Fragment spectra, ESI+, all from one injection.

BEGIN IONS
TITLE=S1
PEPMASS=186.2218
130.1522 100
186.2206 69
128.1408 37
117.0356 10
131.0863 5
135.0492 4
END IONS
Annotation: Ion formula probably C12H28N+. This scan alone may not settle the call. Much of the strong signal is not assigned to this ion. RT 9.8 min.

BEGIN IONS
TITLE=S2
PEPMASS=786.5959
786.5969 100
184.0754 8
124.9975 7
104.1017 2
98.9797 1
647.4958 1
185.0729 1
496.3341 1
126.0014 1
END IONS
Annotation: Ion formula C44H85NO8P+; adduct and structure open. RT 9.9 min.

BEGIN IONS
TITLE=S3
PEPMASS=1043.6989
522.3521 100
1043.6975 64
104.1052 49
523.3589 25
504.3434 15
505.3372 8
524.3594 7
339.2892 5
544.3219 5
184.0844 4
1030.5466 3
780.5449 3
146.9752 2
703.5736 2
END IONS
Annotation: Ion formula C52H105N2O14P2+; adduct and structure open. Much of the strong signal is not assigned to this ion. RT 10.0 min.

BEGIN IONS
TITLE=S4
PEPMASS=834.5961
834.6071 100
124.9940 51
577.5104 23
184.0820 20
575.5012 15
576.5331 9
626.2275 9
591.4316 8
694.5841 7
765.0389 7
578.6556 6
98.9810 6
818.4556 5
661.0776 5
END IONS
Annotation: Ion formula probably C48H85NO8P+. This scan alone may not settle the call. RT 10.2 min.

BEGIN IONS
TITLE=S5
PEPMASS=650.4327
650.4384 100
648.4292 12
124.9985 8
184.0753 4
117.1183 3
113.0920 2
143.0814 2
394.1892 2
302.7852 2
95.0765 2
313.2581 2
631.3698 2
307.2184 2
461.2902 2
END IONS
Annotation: Ion formula probably C33H65NO9P+. RT 10.2 min.

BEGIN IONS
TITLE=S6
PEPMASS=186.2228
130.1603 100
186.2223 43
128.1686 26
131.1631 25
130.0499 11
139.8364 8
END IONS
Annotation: Neutral losses: C4H8 to 130.1603. Formula: undetermined. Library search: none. RT 10.4 min.

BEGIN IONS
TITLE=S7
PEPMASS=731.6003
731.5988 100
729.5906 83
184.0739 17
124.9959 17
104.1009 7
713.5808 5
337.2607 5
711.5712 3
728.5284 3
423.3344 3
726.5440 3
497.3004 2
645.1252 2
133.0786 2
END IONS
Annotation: Ion formula probably C41H84N2O6P+. RT 10.4 min.

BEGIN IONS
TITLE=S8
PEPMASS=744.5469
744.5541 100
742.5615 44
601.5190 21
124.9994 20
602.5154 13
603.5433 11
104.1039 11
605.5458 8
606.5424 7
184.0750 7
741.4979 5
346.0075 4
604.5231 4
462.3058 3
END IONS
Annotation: Ion formula probably C41H79NO8P+. Estimated probability 0.75. RT 10.4 min.
Peaks: m/z 744.5541 precursor; m/z 606.5424 C38H72NO4+ (C3H7O4P lost); m/z 605.5458 C39H73O4+ (C2H6NO4P lost); m/z 603.5433 C36H76O4P+ (C5H3NO4 lost); m/z 601.5190 C39H69O4+ (C2H10NO4P lost); m/z 184.0750 C12H10NO+; m/z 124.9994 C2H6O4P+

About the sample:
Organism: Homo sapiens
Mass spectrometer: micrOTOF-Q II
Study design: Metabolomics and lipidomics of cells infected with SARS-CoV-2 to find biomarkers of the inflammatory condition.
Method: HPLC-MS, micrOTOF-Q II
Title: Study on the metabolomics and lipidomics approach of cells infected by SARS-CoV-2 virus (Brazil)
